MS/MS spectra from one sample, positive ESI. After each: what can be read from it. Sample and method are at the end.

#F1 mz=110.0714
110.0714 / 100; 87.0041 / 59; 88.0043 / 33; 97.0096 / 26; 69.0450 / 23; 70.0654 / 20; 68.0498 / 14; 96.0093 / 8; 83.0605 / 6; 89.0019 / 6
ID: The ion is C5H8N3+. A better scan would help confirm this. Observed at 5.7 min.

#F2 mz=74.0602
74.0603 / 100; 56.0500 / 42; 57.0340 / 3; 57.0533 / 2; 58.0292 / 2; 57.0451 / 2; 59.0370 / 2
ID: Ion C3H8NO+, likely [M+H]+ of C3H7NO; structure open. Estimated probability 0.96. Observed at 5.8 min.
Annotated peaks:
- m/z 56.0500 C3H6N+ (H2O lost)
- m/z 57.0340 C3H5O+ (NH3 lost)
- m/z 58.0292 C2H4NO+ (CH4 lost)
- m/z 74.0603 precursor
Possible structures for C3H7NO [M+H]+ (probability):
- Aminoacetone, CC(=O)CN, p=0.42
- Acetone oxime, CC(C)=NO, p=0.06
- N-Methylacetamide, CNC(C)=O, p=0.03
- 3-Aminopropanal, NCCC=O, p=0.03
- none of these, p=0.46

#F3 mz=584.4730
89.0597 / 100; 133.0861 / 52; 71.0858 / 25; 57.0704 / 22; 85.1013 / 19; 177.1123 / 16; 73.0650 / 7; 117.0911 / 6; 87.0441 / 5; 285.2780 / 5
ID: Tentatively CCCCCCCCCCCCCCOCCOCCOCCOCCOCCOCCOCCOCCO or a related isomer (C30H62O9, [M+NH4]+). Estimated probability 0.50. Observed at 5.8 min.
Annotated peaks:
- m/z 57.0704 C4H9+
- m/z 71.0858 C5H11+
- m/z 73.0650 C4H9O+
- m/z 85.1013 C6H13+
- m/z 87.0441 C4H7O2+
- m/z 89.0597 C4H9O2+
- m/z 117.0911 C6H13O2+
- m/z 133.0861 C6H13O3+
- m/z 177.1123 C8H17O4+
- m/z 285.2780 C18H37O2+
Possible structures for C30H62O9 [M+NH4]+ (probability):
- CCCCCCCCCCCCCCOCCOCCOCCOCCOCCOCCOCCOCCO, p=0.50
- none of these, p=0.50

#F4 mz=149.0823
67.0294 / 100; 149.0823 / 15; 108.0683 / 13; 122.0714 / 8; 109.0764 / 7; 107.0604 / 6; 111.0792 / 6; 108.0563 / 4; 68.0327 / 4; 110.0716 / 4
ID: Ion C7H9N4+, likely [M+H]+ of C7H8N4; structure open. Estimated probability 0.80. Observed at 5.8 min.
Annotated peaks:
- m/z 67.0294 C3H3N2+ (C4H6N2 lost)
- m/z 107.0604 C6H7N2+ (CH2N2 lost)
- m/z 108.0563 C5H6N3+ (C2H3N lost)
- m/z 108.0683 C6H8N2+•
- m/z 109.0764 C6H9N2+ (CN2 lost)
- m/z 122.0714 C6H8N3+ (HCN lost)
- m/z 149.0823 precursor
Possible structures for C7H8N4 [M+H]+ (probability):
- (2,6-dimethylpyrimidin-4-yl)cyanamide, Cc1cc(NC#N)nc(C)n1, p=0.40
- (4,6-Dimethylpyrimidin-2-yl)cyanamide, Cc1cc(C)nc(NC#N)n1, p=0.14
- 5,7-dimethyl-[1,2,4]triazolo[1,5-a]pyrimidine, Cc1cc(C)n2ncnc2n1, p=0.10
- none of these, p=0.36

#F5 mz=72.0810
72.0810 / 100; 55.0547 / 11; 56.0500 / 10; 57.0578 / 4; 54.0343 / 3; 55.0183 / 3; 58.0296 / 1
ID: Ion C4H10N+, likely [M+H]+ of C4H9N; structure open. Estimated probability 0.91. Observed at 5.8 min.
Annotated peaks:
- m/z 55.0547 C4H7+ (NH3 lost)
- m/z 56.0500 C3H6N+ (CH4 lost)
- m/z 72.0810 precursor
Possible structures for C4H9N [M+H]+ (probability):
- Pyrrolidine, C1CCNC1, p=0.26
- 3-Buten-1-amine, C=CCCN, p=0.08
- cyclopropyl(methanidyl)azanium, [CH2-][NH2+]C1CC1, p=0.03
- none of these, p=0.63

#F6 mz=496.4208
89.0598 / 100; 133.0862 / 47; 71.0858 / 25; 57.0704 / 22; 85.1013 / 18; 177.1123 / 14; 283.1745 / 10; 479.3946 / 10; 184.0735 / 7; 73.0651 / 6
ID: Tentatively 3,6,9,12,15,18-Hexaoxadotriacontan-1-ol, CCCCCCCCCCCCCCOCCOCCOCCOCCOCCOCCO or a related isomer (C26H54O7, [M+NH4]+). Estimated probability 0.57. Observed at 5.8 min.
Annotated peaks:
- m/z 57.0704 C4H9+
- m/z 71.0858 C5H11+
- m/z 73.0651 C4H9O+
- m/z 85.1013 C6H13+
- m/z 283.1745 C12H27O7+
- m/z 479.3946 C26H55O7+ (NH3 lost)
Possible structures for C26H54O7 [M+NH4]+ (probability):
- 3,6,9,12,15,18-Hexaoxadotriacontan-1-ol, CCCCCCCCCCCCCCOCCOCCOCCOCCOCCOCCO, p=0.57
- none of these, p=0.43

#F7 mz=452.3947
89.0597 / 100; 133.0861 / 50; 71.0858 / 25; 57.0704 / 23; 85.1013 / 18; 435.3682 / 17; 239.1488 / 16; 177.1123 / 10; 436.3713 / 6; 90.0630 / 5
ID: Tentatively CCCCCCCCCCCCCCOCCOCCOCCOCCOCCO or a related isomer (C24H50O6, [M+NH4]+). Estimated probability 0.55. Observed at 5.8 min.
Annotated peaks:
- m/z 57.0704 C4H9+
- m/z 71.0858 C5H11+
- m/z 85.1013 C6H13+
- m/z 239.1488 C10H23O6+
- m/z 435.3682 C24H51O6+ (NH3 lost)
Possible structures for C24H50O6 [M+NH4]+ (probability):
- CCCCCCCCCCCCCCOCCOCCOCCOCCOCCO, p=0.55
- none of these, p=0.45

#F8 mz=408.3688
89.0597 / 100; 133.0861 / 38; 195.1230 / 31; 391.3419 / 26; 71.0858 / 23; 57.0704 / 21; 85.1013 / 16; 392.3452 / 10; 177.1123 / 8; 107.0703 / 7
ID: Tentatively 2-[2-[2-(2-tetradecoxyethoxy)ethoxy]ethoxy]ethanol, CCCCCCCCCCCCCCOCCOCCOCCOCCO or a related isomer (C22H46O5, [M+NH4]+). Estimated probability 0.68. Observed at 5.8 min.
Annotated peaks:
- m/z 57.0704 C4H9+
- m/z 71.0858 C5H11+
- m/z 85.1013 C6H13+
- m/z 107.0703 C4H11O3+
- m/z 195.1230 C8H19O5+
- m/z 391.3419 C22H47O5+ (NH3 lost)
Possible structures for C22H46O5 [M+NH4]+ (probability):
- 2-[2-[2-(2-tetradecoxyethoxy)ethoxy]ethoxy]ethanol, CCCCCCCCCCCCCCOCCOCCOCCOCCO, p=0.68
- none of these, p=0.32

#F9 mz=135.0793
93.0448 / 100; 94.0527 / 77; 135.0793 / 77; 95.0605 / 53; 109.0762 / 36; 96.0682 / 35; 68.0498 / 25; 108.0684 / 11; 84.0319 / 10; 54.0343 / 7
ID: Precursor loses HCN to 108.0684. Low-mass fragments fit 95.0605 C5H7N2+, 93.0448 C5H5N2+, 68.0498 C4H6N+. No formula scored well. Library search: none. Observed at 5.8 min.

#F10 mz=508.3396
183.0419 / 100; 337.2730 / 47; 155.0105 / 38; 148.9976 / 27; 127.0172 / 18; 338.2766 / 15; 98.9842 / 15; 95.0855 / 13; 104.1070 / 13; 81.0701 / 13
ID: Tentatively the lipid LPE 20:1 (C25H50NO7P, [M+H]+). Estimated probability 0.59. Observed at 5.8 min.
Annotated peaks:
- m/z 81.0701 C6H9+
- m/z 95.0855 C7H11+
- m/z 98.9842 H4O4P+
- m/z 104.1070 C5H14NO+
- m/z 155.0105 C3H8O5P+
- m/z 183.0419 C5H12O5P+
- m/z 337.2730 C21H37O3+

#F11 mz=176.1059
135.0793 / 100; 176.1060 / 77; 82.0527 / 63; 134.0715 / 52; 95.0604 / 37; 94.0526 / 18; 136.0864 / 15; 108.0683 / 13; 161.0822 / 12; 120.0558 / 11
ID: Ion formula probably C11H14NO+. The call may need more than this one scan. Observed at 5.8 min.

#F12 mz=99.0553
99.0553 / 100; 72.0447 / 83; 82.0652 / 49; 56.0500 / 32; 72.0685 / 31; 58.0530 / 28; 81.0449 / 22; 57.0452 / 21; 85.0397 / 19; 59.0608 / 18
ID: Ion C4H7N2O+, likely [M+H]+ of C4H6N2O; structure open. Estimated probability 0.90. Observed at 5.8 min.
Annotated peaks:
- m/z 56.0500 C3H6N+ (HNCO lost)
- m/z 57.0452 C2H5N2+ (C2H2O lost)
- m/z 72.0447 C3H6NO+ (HCN lost)
- m/z 81.0449 C4H5N2+ (H2O lost)
- m/z 85.0397 C3H5N2O+ (CH2 lost)
- m/z 99.0553 precursor

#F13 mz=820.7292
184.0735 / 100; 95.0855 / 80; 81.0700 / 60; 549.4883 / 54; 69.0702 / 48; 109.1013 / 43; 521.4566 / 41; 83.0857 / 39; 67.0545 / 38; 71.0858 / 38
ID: Low-mass fragments fit 109.1013 C8H13+, 95.0855 C7H11+, 83.0857 C6H11+, 81.0700 C6H9+, 71.0858 C5H11+, 69.0702 C5H9+, 67.0545 C5H7+. No formula scored well. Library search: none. Observed at 5.9 min.

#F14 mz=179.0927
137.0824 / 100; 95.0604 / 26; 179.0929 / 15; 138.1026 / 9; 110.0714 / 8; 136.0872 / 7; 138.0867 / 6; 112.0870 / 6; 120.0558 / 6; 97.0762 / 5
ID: Ion C8H11N4O+, likely [M+H]+ of C8H10N4O; structure open. Estimated probability 0.85. Observed at 5.9 min.
Annotated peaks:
- m/z 95.0604 C5H7N2+ (C3H4N2O lost)
- m/z 97.0762 C5H9N2+ (C3H2N2O lost)
- m/z 110.0714 C5H8N3+ (C3H3NO lost)
- m/z 112.0870 C5H10N3+ (C3HNO lost)
- m/z 120.0558 C6H6N3+ (C2H5NO lost)
- m/z 136.0872 C7H10N3+ (HNCO lost)
- m/z 137.0824 C6H9N4+ (C2H2O lost)
- m/z 179.0929 precursor

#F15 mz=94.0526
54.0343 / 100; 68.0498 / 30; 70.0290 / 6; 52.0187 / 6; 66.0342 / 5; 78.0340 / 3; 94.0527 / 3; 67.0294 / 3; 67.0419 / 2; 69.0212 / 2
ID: Low-mass fragments fit 66.0342 C4H4N+, 54.0343 C3H4N+, 52.0187 C3H2N+. No formula scored well. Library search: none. Observed at 5.9 min.

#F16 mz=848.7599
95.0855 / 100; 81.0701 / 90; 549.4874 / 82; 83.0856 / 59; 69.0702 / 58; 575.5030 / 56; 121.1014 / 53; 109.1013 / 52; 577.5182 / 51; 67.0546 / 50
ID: Low-mass fragments fit 121.1014 C9H13+, 109.1013 C8H13+, 95.0855 C7H11+, 83.0856 C6H11+, 81.0701 C6H9+, 69.0702 C5H9+, 67.0546 C5H7+. No formula scored well. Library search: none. Observed at 5.9 min.

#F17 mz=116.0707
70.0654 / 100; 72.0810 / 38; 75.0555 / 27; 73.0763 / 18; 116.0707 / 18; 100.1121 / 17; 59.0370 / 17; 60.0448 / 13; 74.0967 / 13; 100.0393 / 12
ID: Likely Proline, O=C(O)C1CCCN1 (C5H9NO2, [M+H]+). Estimated probability 0.71. Observed at 6.0 min.
Annotated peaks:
- m/z 60.0448 C2H6NO+ (C3H4O lost)
- m/z 70.0654 C4H8N+ pyrrolinium (proline/pyrrolidine immonium)
- m/z 72.0810 C4H10N+ (CO2 lost)
- m/z 100.0393 C4H6NO2+ (CH4 lost)
- m/z 116.0707 precursor
Possible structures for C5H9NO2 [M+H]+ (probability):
- Proline, O=C(O)C1CCCN1, p=0.71
- 2-(prop-1-enylamino)acetic acid, CC=CNCC(=O)O, p=0.05
- none of these, p=0.24

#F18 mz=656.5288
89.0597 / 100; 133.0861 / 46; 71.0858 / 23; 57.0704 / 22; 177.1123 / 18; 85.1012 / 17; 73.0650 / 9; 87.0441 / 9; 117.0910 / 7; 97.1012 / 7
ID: [M+NH4]+ of C34H70O10; probably CCCCCCCCCCCCCCCCOCCOCCOCCOCCOCCOCCOCCOCCOCCO or a near isomer. Estimated probability 0.71. Observed at 6.0 min.
Annotated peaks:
- m/z 57.0704 C4H9+
- m/z 71.0858 C5H11+
- m/z 73.0650 C4H9O+
- m/z 85.1012 C6H13+
- m/z 87.0441 C4H7O2+
- m/z 97.1012 C7H13+
- m/z 117.0910 C6H13O2+
Possible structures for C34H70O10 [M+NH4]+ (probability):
- CCCCCCCCCCCCCCCCOCCOCCOCCOCCOCCOCCOCCOCCOCCO, p=0.71
- none of these, p=0.29

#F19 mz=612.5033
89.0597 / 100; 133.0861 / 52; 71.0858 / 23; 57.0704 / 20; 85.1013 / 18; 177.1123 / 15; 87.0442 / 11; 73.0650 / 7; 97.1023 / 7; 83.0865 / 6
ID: Tentatively CCCCCCCCCCCCOCCOCCOCCOCCOCCOCCOCCOCCOCCCC or a related isomer (C32H66O9, [M+NH4]+). Estimated probability 0.63. Observed at 6.0 min.
Annotated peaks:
- m/z 57.0704 C4H9+
- m/z 71.0858 C5H11+
- m/z 73.0650 C4H9O+
- m/z 83.0865 C6H11+
- m/z 85.1013 C6H13+
- m/z 87.0442 C4H7O2+
- m/z 97.1023 C7H13+
Possible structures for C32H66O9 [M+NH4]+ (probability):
- CCCCCCCCCCCCOCCOCCOCCOCCOCCOCCOCCOCCOCCCC, p=0.63
- CCCCCCCCCCCCCCCCOCCOCCOCCOCCOCCOCCOCCOCCO, p=0.04
- none of these, p=0.33

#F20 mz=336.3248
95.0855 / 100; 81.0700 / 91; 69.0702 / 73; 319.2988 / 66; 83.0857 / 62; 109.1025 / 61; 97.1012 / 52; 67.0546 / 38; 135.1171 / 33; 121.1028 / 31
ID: Tentatively the lipid FA 22:2 amide (C22H41NO, [M+H]+). Estimated probability 0.61. Observed at 6.0 min.
Annotated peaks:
- m/z 67.0546 C5H7+
- m/z 69.0702 C5H9+
- m/z 81.0700 C6H9+
- m/z 83.0857 C6H11+
- m/z 95.0855 C7H11+
- m/z 97.1012 C7H13+
- m/z 135.1171 C10H15+
- m/z 319.2988 C22H39O+ (NH3 lost)

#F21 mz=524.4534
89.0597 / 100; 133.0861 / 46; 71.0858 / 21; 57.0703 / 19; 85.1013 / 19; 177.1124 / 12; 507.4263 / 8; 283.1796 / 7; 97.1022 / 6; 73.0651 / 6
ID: Tentatively CCCCCCCCCCCCCCCCOCCOCCOCCOCCOCCOCCO or a related isomer (C28H58O7, [M+NH4]+). Estimated probability 0.65. Observed at 6.0 min.
Annotated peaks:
- m/z 57.0703 C4H9+
- m/z 71.0858 C5H11+
- m/z 73.0651 C4H9O+
- m/z 85.1013 C6H13+
- m/z 97.1022 C7H13+
- m/z 507.4263 C28H59O7+ (NH3 lost)
Possible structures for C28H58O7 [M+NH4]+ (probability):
- CCCCCCCCCCCCCCCCOCCOCCOCCOCCOCCOCCO, p=0.65
- none of these, p=0.35

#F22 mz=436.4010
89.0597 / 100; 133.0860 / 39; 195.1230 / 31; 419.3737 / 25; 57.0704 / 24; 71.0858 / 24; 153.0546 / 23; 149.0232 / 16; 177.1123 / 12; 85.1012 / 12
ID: Tentatively 2-[2-[2-(2-hexadecoxyethoxy)ethoxy]ethoxy]ethanol, CCCCCCCCCCCCCCCCOCCOCCOCCOCCO or a related isomer (C24H50O5, [M+NH4]+). Estimated probability 0.70. Observed at 6.0 min.
Annotated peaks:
- m/z 57.0704 C4H9+
- m/z 71.0858 C5H11+
- m/z 85.1012 C6H13+
- m/z 195.1230 C8H19O5+
- m/z 419.3737 C24H51O5+ (NH3 lost)
Possible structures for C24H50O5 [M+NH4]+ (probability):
- 2-[2-[2-(2-hexadecoxyethoxy)ethoxy]ethoxy]ethanol, CCCCCCCCCCCCCCCCOCCOCCOCCOCCO, p=0.70
- none of these, p=0.30

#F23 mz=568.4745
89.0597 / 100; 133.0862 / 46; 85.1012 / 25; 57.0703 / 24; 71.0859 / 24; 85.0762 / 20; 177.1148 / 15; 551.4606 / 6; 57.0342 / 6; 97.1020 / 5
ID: Tentatively CCCCCCCCCCCCCCCCOCCOCCOCCOCCOCCOCCOCCO or a related isomer (C30H62O8, [M+NH4]+). Estimated probability 0.64. Observed at 6.0 min.
Annotated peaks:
- m/z 57.0342 C3H5O+
- m/z 57.0703 C4H9+
- m/z 71.0859 C5H11+
- m/z 85.1012 C6H13+
- m/z 97.1020 C7H13+
Possible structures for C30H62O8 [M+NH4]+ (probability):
- CCCCCCCCCCCCCCCCOCCOCCOCCOCCOCCOCCOCCO, p=0.64
- none of these, p=0.36

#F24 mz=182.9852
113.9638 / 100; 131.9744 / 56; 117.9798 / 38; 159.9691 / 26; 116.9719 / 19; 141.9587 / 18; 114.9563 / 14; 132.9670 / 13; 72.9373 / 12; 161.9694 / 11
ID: Reads as inorganic or metal-containing ion. Estimated probability 0.80. Observed at 6.0 min.

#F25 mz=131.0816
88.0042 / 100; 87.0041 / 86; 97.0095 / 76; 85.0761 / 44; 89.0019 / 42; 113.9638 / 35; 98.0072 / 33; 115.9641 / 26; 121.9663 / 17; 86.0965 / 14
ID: Ion formula probably C5H11N2O2+. Much of the strong signal is not assigned to this ion. Observed at 6.0 min.

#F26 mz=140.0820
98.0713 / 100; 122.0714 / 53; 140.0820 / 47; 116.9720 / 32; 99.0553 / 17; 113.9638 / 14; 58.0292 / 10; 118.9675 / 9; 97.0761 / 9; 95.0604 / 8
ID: Ion C6H10N3O+, likely [M+H]+ of C6H9N3O; structure open. Estimated probability 0.85. Observed at 6.1 min.
Annotated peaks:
- m/z 58.0292 C2H4NO+ (C4H6N2 lost)
- m/z 95.0604 C5H7N2+ (CH3NO lost)
- m/z 97.0761 C5H9N2+ (HNCO lost)
- m/z 98.0713 C4H8N3+ (C2H2O lost)
- m/z 99.0553 C4H7N2O+ (C2H3N lost)
- m/z 122.0714 C6H8N3+ (H2O lost)
- m/z 140.0820 precursor

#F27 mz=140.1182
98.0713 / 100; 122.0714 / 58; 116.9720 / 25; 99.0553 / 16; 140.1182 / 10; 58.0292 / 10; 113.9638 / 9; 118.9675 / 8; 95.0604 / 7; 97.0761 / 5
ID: Ion C7H14N3+, likely [M+H]+ of C7H13N3; structure open. Observed at 6.1 min.

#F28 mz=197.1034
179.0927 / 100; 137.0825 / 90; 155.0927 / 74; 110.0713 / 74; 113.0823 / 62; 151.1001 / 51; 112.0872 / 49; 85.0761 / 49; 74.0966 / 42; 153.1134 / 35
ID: Ion C8H13N4O2+, likely [M+H]+ of C8H12N4O2; structure open. Estimated probability 0.85. Observed at 6.1 min.
Annotated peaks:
- m/z 85.0761 C4H9N2+
- m/z 110.0713 C5H8N3+ (C3H5NO2 lost)
- m/z 112.0872 C5H10N3+ (C3H3NO2 lost)
- m/z 113.0823 C4H9N4+ (C4H4O2 lost)
- m/z 137.0825 C6H9N4+ (C2H4O2 lost)
- m/z 153.1134 C7H13N4+ (CO2 lost)
- m/z 155.0927 C6H11N4O+ (C2H2O lost)
- m/z 179.0927 C8H11N4O+ (H2O lost)

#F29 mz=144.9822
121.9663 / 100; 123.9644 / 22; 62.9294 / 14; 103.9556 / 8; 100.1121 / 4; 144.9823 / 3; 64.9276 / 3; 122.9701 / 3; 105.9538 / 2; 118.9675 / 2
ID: Reads as inorganic or metal-containing ion. Estimated probability 0.80. Observed at 6.1 min.

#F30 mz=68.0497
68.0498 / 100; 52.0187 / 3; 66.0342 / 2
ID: Ion C4H6N+, likely [M+H]+ of C4H5N; structure open. Estimated probability 0.91. Observed at 6.1 min.
Annotated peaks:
- m/z 52.0187 C3H2N+ (CH4 lost)
- m/z 68.0498 precursor
Possible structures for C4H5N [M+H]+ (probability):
- Pyrrole, c1cc[nH]c1, p=0.12
- none of these, p=0.88

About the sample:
Organism or sample type: Mus musculus
Instrument: Q-Exactive
Preparation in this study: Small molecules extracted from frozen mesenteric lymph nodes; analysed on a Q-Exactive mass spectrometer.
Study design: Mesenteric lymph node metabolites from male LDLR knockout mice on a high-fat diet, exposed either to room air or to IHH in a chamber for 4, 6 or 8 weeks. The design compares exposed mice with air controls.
Time: 4 weeks
Latitude and longitude as deposited: 32.84 N, 117.26 W
Genotype: LDLR knockout
Material: mesenteric lymph node
Treatment: room air control
Medium: high-fat diet
Project: Mouse Mesenteric Lymph Node Metabolites
